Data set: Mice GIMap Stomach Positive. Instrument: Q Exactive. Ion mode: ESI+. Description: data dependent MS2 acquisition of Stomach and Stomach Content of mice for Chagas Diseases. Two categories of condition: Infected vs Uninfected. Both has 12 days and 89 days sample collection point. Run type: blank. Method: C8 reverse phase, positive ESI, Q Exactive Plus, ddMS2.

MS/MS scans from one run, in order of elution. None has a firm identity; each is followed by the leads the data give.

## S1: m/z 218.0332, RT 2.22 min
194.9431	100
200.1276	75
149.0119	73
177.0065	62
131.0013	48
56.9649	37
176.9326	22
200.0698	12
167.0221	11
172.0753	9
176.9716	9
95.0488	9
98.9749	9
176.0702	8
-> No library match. No confident formula.

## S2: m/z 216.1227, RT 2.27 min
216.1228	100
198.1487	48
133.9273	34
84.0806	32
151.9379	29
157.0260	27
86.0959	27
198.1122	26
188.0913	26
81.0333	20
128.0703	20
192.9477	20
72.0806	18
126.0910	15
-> Best ion formula, uncertain: C10H18NO4+. (p = 0.69).
Peak assignments: 72.0806: C4H10N+ | 81.0333: C5H5O+ | 84.0806: C5H10N+ | 86.0959: C5H12N+ | 126.0910: C7H12NO+ (C3H6O3 lost) | 128.0703: C6H10NO2+ (C4H8O2 lost) | 188.0913: C8H14NO4+ (C2H4 lost) | 198.1122: C10H16NO3+ (H2O lost) | 216.1228: C10H18NO4+ precursor

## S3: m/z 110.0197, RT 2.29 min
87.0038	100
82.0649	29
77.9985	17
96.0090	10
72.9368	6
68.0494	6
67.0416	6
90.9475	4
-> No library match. No confident formula.

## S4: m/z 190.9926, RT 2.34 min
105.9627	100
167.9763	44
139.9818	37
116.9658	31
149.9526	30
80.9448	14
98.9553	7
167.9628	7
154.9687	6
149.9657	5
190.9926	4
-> Likely inorganic or metal-containing ion. (p = 0.80)

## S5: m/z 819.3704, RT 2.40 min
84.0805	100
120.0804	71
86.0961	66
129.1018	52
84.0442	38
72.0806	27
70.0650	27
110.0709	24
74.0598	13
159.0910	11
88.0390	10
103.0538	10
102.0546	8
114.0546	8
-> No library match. No confident formula. By mass alone: 159.0910 C10H11N2+, 129.1018 C6H13N2O+, 120.0804 C8H10N+, 114.0546 C5H8NO2+, 110.0709 C5H8N3+, 103.0538 C8H7+, 102.0546 C4H8NO2+, 88.0390 C3H6NO2+, 86.0961 C5H12N+, 84.0805 C5H10N+, 84.0442 C4H6NO+, 74.0598 C3H8NO+, 72.0806 C4H10N+, 70.0650 C4H8N+.

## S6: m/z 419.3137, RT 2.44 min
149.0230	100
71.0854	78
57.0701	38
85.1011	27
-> Likely formula C26H42O4 ([M+H]+, ion C26H43O4+). Class: Benzene and substituted derivatives. (p = 0.99).
Possible structures for C26H42O4 [M+H]+ (probability): Diisononyl phthalate, CC(C)CCCCCCOC(=O)c1ccccc1C(=O)OCCCCCCC(C)C (0.30) | Bis(3,5,5-trimethylhexyl) phthalate, CC(CCOC(=O)c1ccccc1C(=O)OCCC(C)CC(C)(C)C)CC(C)(C)C (0.05) | bis(2,4-dimethylheptyl) benzene-1,2-dicarboxylate, CCCC(C)CC(C)COC(=O)c1ccccc1C(=O)OCC(C)CC(C)CCC (0.03) | other (0.62)
Peak assignments: 57.0701: C4H9+ | 71.0854: C5H11+ | 85.1011: C6H13+ | 149.0230: C8H5O3+

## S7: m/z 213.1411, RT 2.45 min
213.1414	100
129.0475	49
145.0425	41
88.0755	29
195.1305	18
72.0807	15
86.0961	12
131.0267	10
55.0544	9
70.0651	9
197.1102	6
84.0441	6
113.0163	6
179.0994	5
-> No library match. No confident formula. Mass differences fit H2O to 195.1305. By mass alone: 86.0961 C5H12N+, 72.0807 C4H10N+, 70.0651 C4H8N+, 55.0544 C4H7+.

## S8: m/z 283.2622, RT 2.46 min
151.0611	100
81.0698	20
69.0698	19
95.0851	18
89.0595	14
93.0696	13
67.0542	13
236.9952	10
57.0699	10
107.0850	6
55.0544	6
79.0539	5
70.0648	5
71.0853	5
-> Composition C18H35O2+; not identified further. Much of the strong signal is not assigned to this ion.

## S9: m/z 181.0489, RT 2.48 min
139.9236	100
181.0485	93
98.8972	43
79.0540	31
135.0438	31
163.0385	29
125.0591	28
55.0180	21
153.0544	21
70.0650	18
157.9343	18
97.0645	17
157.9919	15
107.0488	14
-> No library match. No confident formula. Mass differences fit H2O to 163.0385, CO to 153.0544, CH2O2 to 135.0438, C2H2O3 to 107.0488. By mass alone: 153.0544 C8H9O3+, 125.0591 C7H9O2+, 107.0488 C7H7O+, 79.0540 C6H7+, 55.0180 C3H3O+.

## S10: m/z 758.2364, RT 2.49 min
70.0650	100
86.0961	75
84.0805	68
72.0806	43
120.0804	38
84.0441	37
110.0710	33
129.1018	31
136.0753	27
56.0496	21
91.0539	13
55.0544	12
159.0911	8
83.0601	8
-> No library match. No confident formula. By mass alone: 159.0911 C10H11N2+, 136.0753 C8H10NO+, 129.1018 C6H13N2O+, 120.0804 C8H10N+, 110.0710 C5H8N3+, 91.0539 C7H7+, 86.0961 C5H12N+, 84.0805 C5H10N+, 84.0441 C4H6NO+, 83.0601 C4H7N2+, 72.0806 C4H10N+, 70.0650 C4H8N+, 56.0496 C3H6N+, 55.0544 C4H7+.

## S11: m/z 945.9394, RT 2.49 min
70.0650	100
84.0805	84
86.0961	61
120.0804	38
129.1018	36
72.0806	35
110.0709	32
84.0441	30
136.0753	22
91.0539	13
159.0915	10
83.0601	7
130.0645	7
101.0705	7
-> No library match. No confident formula. By mass alone: 159.0915 C10H11N2+, 136.0753 C8H10NO+, 130.0645 C9H8N+, 129.1018 C6H13N2O+, 120.0804 C8H10N+, 110.0709 C5H8N3+, 101.0705 C4H9N2O+, 91.0539 C7H7+, 86.0961 C5H12N+, 84.0805 C5H10N+, 84.0441 C4H6NO+, 83.0601 C4H7N2+, 72.0806 C4H10N+, 70.0650 C4H8N+.

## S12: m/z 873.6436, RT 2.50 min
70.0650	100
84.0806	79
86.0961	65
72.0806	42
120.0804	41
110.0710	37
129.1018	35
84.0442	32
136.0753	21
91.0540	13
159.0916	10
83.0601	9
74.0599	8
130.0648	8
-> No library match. No confident formula. By mass alone: 159.0916 C10H11N2+, 136.0753 C8H10NO+, 130.0648 C9H8N+, 129.1018 C6H13N2O+, 120.0804 C8H10N+, 110.0710 C5H8N3+, 91.0540 C7H7+, 86.0961 C5H12N+, 84.0806 C5H10N+, 84.0442 C4H6NO+, 83.0601 C4H7N2+, 74.0599 C3H8NO+, 72.0806 C4H10N+, 70.0650 C4H8N+.

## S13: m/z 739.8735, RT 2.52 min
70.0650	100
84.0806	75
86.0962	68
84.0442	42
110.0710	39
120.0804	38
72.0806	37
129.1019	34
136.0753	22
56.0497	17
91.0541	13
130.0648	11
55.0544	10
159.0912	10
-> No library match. No confident formula. By mass alone: 159.0912 C10H11N2+, 136.0753 C8H10NO+, 130.0648 C9H8N+, 129.1019 C6H13N2O+, 120.0804 C8H10N+, 110.0710 C5H8N3+, 91.0541 C7H7+, 86.0962 C5H12N+, 84.0806 C5H10N+, 84.0442 C4H6NO+, 72.0806 C4H10N+, 70.0650 C4H8N+, 56.0497 C3H6N+, 55.0544 C4H7+.

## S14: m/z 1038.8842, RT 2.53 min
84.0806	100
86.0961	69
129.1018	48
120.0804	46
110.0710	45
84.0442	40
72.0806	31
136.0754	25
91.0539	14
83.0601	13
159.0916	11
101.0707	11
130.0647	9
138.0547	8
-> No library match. No confident formula. By mass alone: 159.0916 C10H11N2+, 138.0547 C7H8NO2+, 136.0754 C8H10NO+, 130.0647 C9H8N+, 129.1018 C6H13N2O+, 120.0804 C8H10N+, 110.0710 C5H8N3+, 101.0707 C4H9N2O+, 91.0539 C7H7+, 86.0961 C5H12N+, 84.0806 C5H10N+, 84.0442 C4H6NO+, 83.0601 C4H7N2+, 72.0806 C4H10N+.

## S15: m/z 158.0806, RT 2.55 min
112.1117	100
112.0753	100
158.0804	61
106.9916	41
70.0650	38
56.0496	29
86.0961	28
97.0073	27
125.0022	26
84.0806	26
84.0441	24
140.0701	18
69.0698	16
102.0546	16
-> Composition C7H12NO3+; not identified further. (p = 1.00).
Peak assignments: 56.0496: C3H6N+ | 69.0698: C5H9+ (C2H3NO3 lost) | 70.0650: C4H8N+ (C3H4O3 lost) | 84.0441: C4H6NO+ (C3H6O2 lost) | 84.0806: C5H10N+ (C2H2O3 lost) | 86.0961: C5H12N+ (C2O3 lost) | 102.0546: C4H8NO2+ (C3H4O lost) | 112.0753: C6H10NO+ (CH2O2 lost) | 140.0701: C7H10NO2+ (H2O lost) | 158.0804: C7H12NO3+ precursor

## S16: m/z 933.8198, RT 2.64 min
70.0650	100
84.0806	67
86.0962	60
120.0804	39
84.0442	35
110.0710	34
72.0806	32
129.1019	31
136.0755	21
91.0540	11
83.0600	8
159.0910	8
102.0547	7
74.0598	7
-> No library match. No confident formula. By mass alone: 159.0910 C10H11N2+, 136.0755 C8H10NO+, 129.1019 C6H13N2O+, 120.0804 C8H10N+, 110.0710 C5H8N3+, 102.0547 C4H8NO2+, 91.0540 C7H7+, 86.0962 C5H12N+, 84.0806 C5H10N+, 84.0442 C4H6NO+, 83.0600 C4H7N2+, 74.0598 C3H8NO+, 72.0806 C4H10N+, 70.0650 C4H8N+.

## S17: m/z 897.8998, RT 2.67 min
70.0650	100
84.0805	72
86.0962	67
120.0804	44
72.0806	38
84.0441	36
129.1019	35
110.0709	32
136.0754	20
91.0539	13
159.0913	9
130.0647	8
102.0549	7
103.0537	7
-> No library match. No confident formula. By mass alone: 159.0913 C10H11N2+, 136.0754 C8H10NO+, 130.0647 C9H8N+, 129.1019 C6H13N2O+, 120.0804 C8H10N+, 110.0709 C5H8N3+, 103.0537 C8H7+, 102.0549 C4H8NO2+, 91.0539 C7H7+, 86.0962 C5H12N+, 84.0805 C5H10N+, 84.0441 C4H6NO+, 72.0806 C4H10N+, 70.0650 C4H8N+.

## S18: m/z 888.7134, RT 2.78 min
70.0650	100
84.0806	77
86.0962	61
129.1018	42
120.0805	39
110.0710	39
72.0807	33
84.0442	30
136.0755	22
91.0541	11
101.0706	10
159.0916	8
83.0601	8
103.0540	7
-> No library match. No confident formula. By mass alone: 159.0916 C10H11N2+, 136.0755 C8H10NO+, 129.1018 C6H13N2O+, 120.0805 C8H10N+, 110.0710 C5H8N3+, 103.0540 C8H7+, 101.0706 C4H9N2O+, 91.0541 C7H7+, 86.0962 C5H12N+, 84.0806 C5H10N+, 84.0442 C4H6NO+, 83.0601 C4H7N2+, 72.0807 C4H10N+, 70.0650 C4H8N+.

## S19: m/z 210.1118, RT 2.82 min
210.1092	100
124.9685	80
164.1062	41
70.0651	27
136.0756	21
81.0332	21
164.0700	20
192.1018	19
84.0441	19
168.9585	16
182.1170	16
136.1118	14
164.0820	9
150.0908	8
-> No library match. No confident formula. Mass differences fit H2O to 192.1018, CO to 182.1170, CH2O2 to 164.1062, C2H6O to 164.0700. By mass alone: 164.1062 C10H14NO+, 150.0908 C9H12NO+, 136.1118 C9H14N+, 136.0756 C8H10NO+, 84.0441 C4H6NO+, 81.0332 C5H5O+, 70.0651 C4H8N+.

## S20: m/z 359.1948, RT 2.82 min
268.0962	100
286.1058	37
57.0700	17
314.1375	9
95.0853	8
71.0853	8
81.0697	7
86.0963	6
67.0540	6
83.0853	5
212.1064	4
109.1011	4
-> Composition C20H27N2O4+; not identified further. Much of the strong signal is not assigned to this ion.

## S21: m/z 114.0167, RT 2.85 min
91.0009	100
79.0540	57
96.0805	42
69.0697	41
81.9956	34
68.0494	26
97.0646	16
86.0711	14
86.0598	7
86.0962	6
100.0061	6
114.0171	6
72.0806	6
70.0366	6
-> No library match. No confident formula.

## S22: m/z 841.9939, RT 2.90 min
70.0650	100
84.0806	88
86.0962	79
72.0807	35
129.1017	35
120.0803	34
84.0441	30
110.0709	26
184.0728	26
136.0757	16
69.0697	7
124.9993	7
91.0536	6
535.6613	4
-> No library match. No confident formula. By mass alone: 136.0757 C8H10NO+, 129.1017 C6H13N2O+, 120.0803 C8H10N+, 110.0709 C5H8N3+, 91.0536 C7H7+, 86.0962 C5H12N+, 84.0806 C5H10N+, 84.0441 C4H6NO+, 72.0807 C4H10N+, 70.0650 C4H8N+, 69.0697 C5H9+.

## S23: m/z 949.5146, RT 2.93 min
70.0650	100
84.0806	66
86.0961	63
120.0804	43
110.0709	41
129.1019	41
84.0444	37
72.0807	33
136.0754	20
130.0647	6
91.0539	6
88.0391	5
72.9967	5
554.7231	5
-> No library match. No confident formula. By mass alone: 136.0754 C8H10NO+, 130.0647 C9H8N+, 129.1019 C6H13N2O+, 120.0804 C8H10N+, 110.0709 C5H8N3+, 91.0539 C7H7+, 86.0961 C5H12N+, 84.0806 C5H10N+, 84.0444 C4H6NO+, 72.0807 C4H10N+, 70.0650 C4H8N+.

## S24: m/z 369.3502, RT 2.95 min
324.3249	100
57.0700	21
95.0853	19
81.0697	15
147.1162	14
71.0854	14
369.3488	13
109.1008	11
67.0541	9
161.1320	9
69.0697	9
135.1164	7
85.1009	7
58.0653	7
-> Composition C27H45+; not identified further.

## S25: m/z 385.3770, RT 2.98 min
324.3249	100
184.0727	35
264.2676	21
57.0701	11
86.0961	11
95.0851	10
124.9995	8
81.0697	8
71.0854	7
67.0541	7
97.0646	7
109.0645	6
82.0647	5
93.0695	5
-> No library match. No confident formula. By mass alone: 109.0645 C7H9O+, 97.0646 C6H9O+, 95.0851 C7H11+, 86.0961 C5H12N+, 81.0697 C6H9+, 71.0854 C5H11+, 67.0541 C5H7+, 57.0701 C4H9+.

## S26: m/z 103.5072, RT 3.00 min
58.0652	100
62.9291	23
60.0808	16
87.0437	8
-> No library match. No confident formula.

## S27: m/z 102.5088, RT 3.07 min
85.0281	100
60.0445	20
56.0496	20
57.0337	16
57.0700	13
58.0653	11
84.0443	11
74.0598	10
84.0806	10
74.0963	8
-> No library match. No confident formula.

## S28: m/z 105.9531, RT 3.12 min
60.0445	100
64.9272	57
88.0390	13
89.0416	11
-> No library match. No confident formula.

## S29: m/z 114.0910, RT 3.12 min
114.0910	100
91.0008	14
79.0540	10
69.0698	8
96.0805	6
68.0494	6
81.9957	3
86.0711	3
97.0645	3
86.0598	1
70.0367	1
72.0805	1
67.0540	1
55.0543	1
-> Composition C6H12NO+; not identified further. (p = 1.00).
Peak assignments: 55.0543: C4H7+ (C2H5NO lost) | 67.0540: C5H7+ (CH5NO lost) | 68.0494: C4H6N+ (C2H6O lost) | 69.0698: C5H9+ (CH3NO lost) | 72.0805: C4H10N+ (C2H2O lost) | 79.0540: C6H7+ (H2O + NH3 lost) | 86.0598: C4H8NO+ (C2H4 lost) | 96.0805: C6H10N+ (H2O lost) | 97.0645: C6H9O+ (NH3 lost) | 114.0910: C6H12NO+ precursor
